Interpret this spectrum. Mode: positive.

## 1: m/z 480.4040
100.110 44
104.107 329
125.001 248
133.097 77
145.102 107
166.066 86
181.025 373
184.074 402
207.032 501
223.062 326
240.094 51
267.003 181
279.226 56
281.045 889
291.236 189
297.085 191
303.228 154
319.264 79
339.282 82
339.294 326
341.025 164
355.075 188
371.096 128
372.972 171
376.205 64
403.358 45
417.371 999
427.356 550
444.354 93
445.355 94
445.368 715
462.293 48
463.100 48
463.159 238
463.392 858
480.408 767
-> Precursor loses H2O + NH3 to 445.368. Low-mass fragments fit 145.102 C11H13+, 133.097 C5H13N2O2+, 104.107 C5H14NO+. Often a marker: 104.107 (choline); isomers are possible. Observed at 135 s.

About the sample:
Study design: Mice fed a 5% ethanol diet for 10 days were injected with adenovirus expressing shRNA against Bmal1 or a control shRNA (Lacz) to test how Bmal1 knockdown affects liver metabolism. Liver tissue from each group was pooled. Pooled plasma, lipid standards and pooled experiment samples served as QC and standards.
Sample: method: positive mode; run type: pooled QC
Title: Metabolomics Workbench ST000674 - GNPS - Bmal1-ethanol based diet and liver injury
